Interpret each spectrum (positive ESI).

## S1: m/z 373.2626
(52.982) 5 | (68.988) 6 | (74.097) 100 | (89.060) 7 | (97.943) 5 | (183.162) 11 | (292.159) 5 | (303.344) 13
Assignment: Small ions: 89.060 C4H9O2+, 74.097 C4H12N+. No formula scored well. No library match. Observed at 258 s.

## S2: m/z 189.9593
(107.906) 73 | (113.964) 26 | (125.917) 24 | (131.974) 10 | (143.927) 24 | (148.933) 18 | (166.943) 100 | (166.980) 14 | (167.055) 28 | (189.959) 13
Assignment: Reads as inorganic or metal-containing ion. Confidence 0.80. Observed at 359 s.

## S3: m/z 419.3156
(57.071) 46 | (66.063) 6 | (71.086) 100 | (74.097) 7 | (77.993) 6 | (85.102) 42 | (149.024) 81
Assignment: C26H43O4+; most likely C26H42O4 as [M+H]+. No structure assigned. Confidence 0.97. Observed at 187 s.
Assigned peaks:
- 149.024: C8H5O3+
- 85.102: C6H13+
- 71.086: C5H11+
- 57.071: C4H9+
Structure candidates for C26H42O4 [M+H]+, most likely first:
- Diisononyl phthalate, CC(C)CCCCCCOC(=O)c1ccccc1C(=O)OCCCCCCC(C)C, p=30%
- Bis(3,5,5-trimethylhexyl) phthalate, CC(CCOC(=O)c1ccccc1C(=O)OCCC(C)CC(C)(C)C)CC(C)(C)C, p=5%
- bis(2,4-dimethylheptyl) benzene-1,2-dicarboxylate, CCCC(C)CC(C)COC(=O)c1ccccc1C(=O)OCC(C)CC(C)CCC, p=3%
- other, p=62%

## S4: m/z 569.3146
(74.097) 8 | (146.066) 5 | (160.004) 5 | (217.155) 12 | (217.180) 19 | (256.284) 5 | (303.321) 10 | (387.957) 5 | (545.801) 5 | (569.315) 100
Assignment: The ion is C24H50NaO13+. This ion alone may not settle the call. Observed at 224 s.

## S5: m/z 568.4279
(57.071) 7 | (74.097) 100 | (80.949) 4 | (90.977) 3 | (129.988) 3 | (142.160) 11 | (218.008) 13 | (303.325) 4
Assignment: Small ions: 142.160 C9H20N+, 74.097 C4H12N+. No formula scored well. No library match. Observed at 725 s.

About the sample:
MS platform: Q Exactive HF
Study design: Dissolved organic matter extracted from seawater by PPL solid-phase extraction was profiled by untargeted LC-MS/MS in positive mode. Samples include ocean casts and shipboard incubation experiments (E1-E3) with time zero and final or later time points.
Method: LC-MS/MS positive mode, Q Exactive HF
Run type: blank
Dataset: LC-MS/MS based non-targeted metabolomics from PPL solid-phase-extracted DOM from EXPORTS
